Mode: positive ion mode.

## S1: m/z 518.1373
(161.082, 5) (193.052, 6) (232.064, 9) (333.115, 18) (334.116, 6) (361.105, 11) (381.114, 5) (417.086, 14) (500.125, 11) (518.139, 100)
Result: Ion formula probably C22H25ClN7O4S+. Retention time: 2.7 min.
Peaks:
  381.114 C17H22ClN4O2S+
  500.125 C22H23ClN7O3S+
  518.139 precursor

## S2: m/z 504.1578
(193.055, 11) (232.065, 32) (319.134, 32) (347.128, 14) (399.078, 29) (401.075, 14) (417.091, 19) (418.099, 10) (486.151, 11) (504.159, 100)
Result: Likely formula C22H26ClN7O3S ([M+H]+, ion C22H27ClN7O3S+). Retention time: 2.7 min.
Possible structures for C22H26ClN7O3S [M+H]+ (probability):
  Cc1nc(Nc2ncc(C(=O)Nc3c(Cl)cccc3CO)s2)cc(N2CCN(CCO)CC2)n1 (0.32)
  Dasatinib n-oxide, Cc1nc(Nc2ncc(C(=O)Nc3c(C)cccc3Cl)s2)cc(N2CC[N+]([O-])(CCO)CC2)n1 (0.11)
  COc1cccc(Cl)c1NC(=O)c1cnc(Nc2cc(N3CCN(CCO)CC3)nc(C)n2)s1 (0.04)
  Cc1cccc(Cl)c1NC(=O)c1cnc(Nc2cc(N3CCN(CCO)CC3)nc(CO)n2)s1 (in silico) (0.03)
  Cc1nc(Nc2ncc(C(=O)Nc3c(C)ccc(Cl)c3O)s2)cc(N2CCN(CCO)CC2)n1 (in silico) (0.03)
  none of these (0.47)
Peaks:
  193.055 C7H14ClN2S+
  399.078 C18H16ClN6OS+
  417.091 C20H20ClN3O3S+•
  418.099 C20H21ClN3O3S+
  504.159 precursor

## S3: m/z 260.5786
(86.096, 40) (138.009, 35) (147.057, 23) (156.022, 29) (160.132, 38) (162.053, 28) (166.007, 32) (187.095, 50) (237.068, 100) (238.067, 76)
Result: No annotation. Retention time: 2.7 min.

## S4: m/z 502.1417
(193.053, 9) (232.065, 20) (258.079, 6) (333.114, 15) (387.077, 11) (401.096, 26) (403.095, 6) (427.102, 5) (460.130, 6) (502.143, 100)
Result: Likely formula C22H24ClN7O3S ([M+H]+, ion C22H25ClN7O3S+). Class: Diazinanes. Retention time: 2.9 min.
Possible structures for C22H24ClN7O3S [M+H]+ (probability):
  Cc1nc(Nc2ncc(C(=O)Nc3c(C)cccc3Cl)s2)cc(N2CCN(CC(=O)O)CC2)n1 (0.39)
  Cc1nc(Nc2ncc(C(=O)Nc3c(C)cccc3Cl)s2)cc(N2C=C[N+]([O-])(CCO)CC2)n1 (in silico) (0.06)
  none of these (0.55)
Peaks:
  387.077 C17H16ClN6OS+
  460.130 C20H23ClN7O2S+
  502.143 precursor

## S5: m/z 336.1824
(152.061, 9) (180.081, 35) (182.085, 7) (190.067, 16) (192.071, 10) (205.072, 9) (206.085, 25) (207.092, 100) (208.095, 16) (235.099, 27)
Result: The ion is C19H22N5O+. This scan alone may not settle the call. Retention time: 3.2 min.

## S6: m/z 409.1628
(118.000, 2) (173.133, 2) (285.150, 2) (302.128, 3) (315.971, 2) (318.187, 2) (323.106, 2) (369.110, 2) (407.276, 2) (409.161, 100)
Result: Ion formula probably C22H26NaO6+. Another ion of the same compound would help confirm this. Retention time: 3.6 min.

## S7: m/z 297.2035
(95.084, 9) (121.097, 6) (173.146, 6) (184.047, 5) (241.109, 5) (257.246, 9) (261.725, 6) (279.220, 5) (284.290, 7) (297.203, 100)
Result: The ion is C15H30NaO4+. Another ion of the same compound would help confirm this. Retention time: 4.7 min.

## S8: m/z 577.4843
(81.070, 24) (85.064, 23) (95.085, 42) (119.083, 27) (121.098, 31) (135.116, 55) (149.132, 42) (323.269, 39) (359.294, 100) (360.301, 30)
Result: Low-mass fragments fit 149.132 C11H17+, 135.116 C10H15+, 95.085 C7H11+, 81.070 C6H9+. Retention time: 5.2 min.

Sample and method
Sample origin: Homo sapiens
Mass spectrometer: maXis
Sample metadata: clinical group: liver cirrhosis; method: reverse phase C18, ESI positive, maXis II; material: feces; extract: methanol-water (1:1)
Dataset: twin study
Tags: fecal, NAFLD, twins
